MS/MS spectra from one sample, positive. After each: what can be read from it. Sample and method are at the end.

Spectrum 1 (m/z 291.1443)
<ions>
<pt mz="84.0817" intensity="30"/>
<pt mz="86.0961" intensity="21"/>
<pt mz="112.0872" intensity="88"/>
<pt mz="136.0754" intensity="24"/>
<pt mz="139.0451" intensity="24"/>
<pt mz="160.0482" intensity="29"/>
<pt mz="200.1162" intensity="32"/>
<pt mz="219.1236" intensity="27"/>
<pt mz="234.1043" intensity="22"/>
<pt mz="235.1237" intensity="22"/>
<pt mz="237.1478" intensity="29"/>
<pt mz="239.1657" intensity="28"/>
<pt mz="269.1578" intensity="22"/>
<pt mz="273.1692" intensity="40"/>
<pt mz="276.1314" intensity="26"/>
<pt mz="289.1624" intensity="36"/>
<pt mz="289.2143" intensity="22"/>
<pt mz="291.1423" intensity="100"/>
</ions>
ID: Fragments with one fitting formula: 136.0754 C8H10NO+, 86.0961 C5H12N+. It comes off at 2.2 min.

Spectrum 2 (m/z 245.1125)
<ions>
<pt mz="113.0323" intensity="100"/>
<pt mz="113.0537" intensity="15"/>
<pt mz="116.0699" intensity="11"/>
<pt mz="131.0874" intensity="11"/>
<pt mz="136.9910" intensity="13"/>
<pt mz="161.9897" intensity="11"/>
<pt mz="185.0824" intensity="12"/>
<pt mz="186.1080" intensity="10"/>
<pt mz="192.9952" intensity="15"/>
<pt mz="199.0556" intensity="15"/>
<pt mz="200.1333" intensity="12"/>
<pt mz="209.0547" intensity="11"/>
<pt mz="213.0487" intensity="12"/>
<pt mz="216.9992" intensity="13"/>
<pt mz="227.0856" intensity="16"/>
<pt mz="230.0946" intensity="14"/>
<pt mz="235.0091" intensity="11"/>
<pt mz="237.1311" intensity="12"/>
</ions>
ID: Precursor loses C5H7NO3 to 116.0699. Fragments with one fitting formula: 116.0699 C5H10NO2+. It comes off at 0.5 min.

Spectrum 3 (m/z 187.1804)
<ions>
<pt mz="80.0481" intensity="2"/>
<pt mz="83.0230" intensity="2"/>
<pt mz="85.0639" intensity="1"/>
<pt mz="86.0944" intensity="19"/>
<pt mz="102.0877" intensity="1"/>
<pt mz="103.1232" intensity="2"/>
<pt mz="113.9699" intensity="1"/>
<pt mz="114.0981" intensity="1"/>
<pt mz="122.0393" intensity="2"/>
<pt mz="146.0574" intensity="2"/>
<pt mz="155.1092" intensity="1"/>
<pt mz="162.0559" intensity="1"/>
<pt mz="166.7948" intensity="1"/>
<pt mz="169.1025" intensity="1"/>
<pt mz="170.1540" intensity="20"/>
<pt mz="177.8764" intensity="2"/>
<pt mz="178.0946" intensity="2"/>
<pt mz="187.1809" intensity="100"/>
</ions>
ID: Ion C10H23N2O+, likely [M+H]+ of C10H22N2O; structure open. It comes off at 1.9 min.

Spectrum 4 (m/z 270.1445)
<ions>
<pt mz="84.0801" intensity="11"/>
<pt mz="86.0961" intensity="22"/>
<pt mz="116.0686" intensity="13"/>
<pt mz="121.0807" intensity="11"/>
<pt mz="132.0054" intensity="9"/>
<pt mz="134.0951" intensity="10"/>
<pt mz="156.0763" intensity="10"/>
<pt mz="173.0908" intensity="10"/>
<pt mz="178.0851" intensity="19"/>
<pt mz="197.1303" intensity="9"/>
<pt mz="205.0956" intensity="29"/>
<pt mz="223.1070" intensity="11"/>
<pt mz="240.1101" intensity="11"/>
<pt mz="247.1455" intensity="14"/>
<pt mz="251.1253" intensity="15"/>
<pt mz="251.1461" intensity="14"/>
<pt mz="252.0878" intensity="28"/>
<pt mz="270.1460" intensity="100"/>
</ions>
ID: Fragments with one fitting formula: 156.0763 C6H10N3O2+, 86.0961 C5H12N+, 84.0801 C5H10N+. It comes off at 2.1 min.

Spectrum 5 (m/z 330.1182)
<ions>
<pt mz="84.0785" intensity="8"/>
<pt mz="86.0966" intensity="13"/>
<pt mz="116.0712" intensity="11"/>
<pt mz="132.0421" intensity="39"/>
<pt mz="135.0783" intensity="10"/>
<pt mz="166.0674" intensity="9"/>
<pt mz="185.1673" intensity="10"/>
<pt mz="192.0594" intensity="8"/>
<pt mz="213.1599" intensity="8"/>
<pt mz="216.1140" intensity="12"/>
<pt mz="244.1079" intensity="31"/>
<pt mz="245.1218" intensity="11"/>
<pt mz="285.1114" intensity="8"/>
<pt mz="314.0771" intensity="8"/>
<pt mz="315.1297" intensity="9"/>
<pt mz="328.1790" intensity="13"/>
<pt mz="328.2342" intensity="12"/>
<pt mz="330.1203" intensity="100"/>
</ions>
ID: Fragments with one fitting formula: 116.0712 C5H10NO2+, 86.0966 C5H12N+. It comes off at 2.2 min.

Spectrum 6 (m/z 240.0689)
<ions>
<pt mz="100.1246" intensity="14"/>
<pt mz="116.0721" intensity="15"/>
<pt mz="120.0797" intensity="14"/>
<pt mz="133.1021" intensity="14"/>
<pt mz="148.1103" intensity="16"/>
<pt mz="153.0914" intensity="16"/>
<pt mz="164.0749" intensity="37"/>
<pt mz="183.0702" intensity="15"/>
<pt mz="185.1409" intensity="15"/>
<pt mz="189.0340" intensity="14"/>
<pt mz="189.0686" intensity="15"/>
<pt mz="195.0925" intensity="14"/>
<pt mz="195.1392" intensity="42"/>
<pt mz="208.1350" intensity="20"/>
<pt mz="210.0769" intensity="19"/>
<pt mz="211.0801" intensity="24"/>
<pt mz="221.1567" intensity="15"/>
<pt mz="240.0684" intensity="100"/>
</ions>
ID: Fragments with one fitting formula: 153.0914 C9H13O2+. It comes off at 2.8 min.

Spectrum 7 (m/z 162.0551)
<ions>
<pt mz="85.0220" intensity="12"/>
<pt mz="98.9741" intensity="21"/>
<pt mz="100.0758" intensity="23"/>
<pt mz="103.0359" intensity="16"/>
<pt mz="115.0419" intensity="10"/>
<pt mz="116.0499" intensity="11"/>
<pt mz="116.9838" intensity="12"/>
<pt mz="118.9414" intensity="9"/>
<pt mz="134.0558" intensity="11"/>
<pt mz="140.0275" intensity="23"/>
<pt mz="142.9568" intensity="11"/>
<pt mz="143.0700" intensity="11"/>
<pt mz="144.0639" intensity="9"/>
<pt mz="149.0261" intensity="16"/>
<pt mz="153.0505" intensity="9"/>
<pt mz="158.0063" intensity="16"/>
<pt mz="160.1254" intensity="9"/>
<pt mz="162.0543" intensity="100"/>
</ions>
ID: Best ion formula, uncertain: C9H8NO2+. It comes off at 0.5 min.

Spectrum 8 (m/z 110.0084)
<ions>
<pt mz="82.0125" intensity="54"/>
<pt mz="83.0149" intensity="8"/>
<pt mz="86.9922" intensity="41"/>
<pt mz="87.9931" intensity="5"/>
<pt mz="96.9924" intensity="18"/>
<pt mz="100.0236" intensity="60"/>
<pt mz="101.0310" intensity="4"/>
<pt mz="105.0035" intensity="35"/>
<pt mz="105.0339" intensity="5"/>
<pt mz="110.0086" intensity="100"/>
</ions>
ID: Probably not a sample metabolite as such: magnesium adduct ion, MgC3H4NO2+. Estimated probability 0.96. It comes off at 0.3 min.

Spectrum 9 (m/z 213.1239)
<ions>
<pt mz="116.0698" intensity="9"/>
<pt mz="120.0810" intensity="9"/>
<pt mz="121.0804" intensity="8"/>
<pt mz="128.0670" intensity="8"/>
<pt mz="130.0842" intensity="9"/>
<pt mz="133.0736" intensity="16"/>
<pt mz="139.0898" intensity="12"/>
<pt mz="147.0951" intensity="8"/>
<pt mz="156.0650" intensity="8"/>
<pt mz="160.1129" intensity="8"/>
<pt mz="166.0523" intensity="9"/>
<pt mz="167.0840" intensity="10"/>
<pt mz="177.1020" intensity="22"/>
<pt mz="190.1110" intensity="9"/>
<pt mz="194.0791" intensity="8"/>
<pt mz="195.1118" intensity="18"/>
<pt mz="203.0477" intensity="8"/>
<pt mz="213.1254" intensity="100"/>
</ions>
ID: Precursor loses 2 H2O to 177.1020. Ranked ion formulas (unconfirmed): C10H17N2O3+ (35% of fragment height). The first would be C10H16N2O3 as [M+H]+. Assuming C10H17N2O3+: peaks explained: 195.1118 C10H15N2O2+, 177.1020 C10H13N2O+, 156.0650 C7H10NO3+, 120.0810 C8H10N+, 116.0698 C5H10NO2+. It comes off at 1.7 min.

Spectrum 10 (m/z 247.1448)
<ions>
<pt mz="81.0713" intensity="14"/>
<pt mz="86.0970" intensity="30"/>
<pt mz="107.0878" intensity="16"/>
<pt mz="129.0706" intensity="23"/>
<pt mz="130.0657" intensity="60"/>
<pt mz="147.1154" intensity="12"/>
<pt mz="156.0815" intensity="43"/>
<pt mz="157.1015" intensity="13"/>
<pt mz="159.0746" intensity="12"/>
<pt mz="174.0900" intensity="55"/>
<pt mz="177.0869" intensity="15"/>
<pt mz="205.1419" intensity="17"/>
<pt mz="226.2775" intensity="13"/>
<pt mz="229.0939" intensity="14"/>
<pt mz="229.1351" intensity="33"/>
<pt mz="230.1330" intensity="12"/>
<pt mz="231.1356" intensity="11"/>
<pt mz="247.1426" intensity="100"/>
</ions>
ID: Best ion formula, uncertain: C14H19N2O2+. A better scan would help confirm this. It comes off at 3.0 min.

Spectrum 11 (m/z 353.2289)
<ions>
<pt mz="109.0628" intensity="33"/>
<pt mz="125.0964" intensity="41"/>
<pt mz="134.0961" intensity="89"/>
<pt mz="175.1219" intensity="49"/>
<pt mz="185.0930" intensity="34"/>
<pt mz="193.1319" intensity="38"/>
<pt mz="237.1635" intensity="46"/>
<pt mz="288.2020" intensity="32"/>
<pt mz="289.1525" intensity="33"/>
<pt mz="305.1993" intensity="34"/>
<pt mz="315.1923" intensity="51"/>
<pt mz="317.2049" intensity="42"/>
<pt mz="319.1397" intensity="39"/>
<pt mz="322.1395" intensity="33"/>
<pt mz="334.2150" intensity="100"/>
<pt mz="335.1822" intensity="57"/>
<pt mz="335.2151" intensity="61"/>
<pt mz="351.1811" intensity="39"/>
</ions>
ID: Fragments with one fitting formula: 134.0961 C9H12N+, 125.0964 C8H13O+. It comes off at 3.2 min.

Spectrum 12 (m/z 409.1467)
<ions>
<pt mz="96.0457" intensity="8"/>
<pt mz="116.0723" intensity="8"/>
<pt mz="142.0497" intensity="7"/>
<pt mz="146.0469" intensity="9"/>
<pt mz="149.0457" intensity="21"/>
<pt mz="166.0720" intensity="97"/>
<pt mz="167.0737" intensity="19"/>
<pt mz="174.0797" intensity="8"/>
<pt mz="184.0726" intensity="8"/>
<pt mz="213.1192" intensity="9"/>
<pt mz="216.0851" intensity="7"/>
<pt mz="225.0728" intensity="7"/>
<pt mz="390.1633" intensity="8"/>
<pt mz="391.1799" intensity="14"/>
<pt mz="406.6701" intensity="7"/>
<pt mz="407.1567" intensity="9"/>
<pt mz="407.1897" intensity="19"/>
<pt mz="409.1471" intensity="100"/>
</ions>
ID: Fragments with one fitting formula: 149.0457 C6H5N4O+, 142.0497 C6H8NO3+. It comes off at 1.8 min.

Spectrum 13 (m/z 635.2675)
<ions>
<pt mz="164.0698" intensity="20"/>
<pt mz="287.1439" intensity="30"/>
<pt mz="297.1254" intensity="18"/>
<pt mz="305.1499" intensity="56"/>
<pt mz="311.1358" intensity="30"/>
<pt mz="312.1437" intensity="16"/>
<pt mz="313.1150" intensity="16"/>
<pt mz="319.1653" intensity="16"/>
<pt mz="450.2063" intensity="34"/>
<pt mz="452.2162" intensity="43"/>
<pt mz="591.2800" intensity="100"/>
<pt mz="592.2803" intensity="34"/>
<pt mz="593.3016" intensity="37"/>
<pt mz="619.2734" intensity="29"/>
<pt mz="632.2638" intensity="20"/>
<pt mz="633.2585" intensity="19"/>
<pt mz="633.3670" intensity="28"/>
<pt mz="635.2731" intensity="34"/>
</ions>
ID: Best ion formula, uncertain: C30H44NaO13+. It comes off at 3.0 min.

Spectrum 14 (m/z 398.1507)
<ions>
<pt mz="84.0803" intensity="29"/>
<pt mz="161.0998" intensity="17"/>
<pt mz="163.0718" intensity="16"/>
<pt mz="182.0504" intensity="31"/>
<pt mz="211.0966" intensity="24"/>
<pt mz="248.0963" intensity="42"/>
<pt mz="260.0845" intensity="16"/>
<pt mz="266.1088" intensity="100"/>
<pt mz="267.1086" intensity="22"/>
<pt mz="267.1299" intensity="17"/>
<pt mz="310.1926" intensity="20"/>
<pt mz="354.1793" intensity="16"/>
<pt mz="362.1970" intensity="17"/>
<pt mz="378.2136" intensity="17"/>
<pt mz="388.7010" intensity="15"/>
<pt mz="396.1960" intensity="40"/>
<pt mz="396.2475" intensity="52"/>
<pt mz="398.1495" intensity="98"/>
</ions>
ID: Precursor loses C5H8O4 to 266.1088. Fragments with one fitting formula: 84.0803 C5H10N+. It comes off at 3.1 min.

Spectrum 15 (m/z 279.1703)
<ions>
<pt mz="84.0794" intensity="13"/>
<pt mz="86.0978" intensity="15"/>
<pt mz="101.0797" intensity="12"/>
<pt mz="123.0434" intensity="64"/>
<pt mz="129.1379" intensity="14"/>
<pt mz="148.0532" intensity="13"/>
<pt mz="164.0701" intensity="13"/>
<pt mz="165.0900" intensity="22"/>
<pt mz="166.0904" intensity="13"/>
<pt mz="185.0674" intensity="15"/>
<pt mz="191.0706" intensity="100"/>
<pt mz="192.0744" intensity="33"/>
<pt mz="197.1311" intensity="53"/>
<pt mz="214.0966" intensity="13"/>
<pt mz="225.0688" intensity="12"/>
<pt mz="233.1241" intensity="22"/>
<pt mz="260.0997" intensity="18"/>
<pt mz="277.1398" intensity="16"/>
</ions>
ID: Ion C15H23N2O3+, likely [M+H]+ of C15H22N2O3; structure open. It comes off at 2.2 min.

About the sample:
Organism: Mus musculus
MS platform: maXis
Preparation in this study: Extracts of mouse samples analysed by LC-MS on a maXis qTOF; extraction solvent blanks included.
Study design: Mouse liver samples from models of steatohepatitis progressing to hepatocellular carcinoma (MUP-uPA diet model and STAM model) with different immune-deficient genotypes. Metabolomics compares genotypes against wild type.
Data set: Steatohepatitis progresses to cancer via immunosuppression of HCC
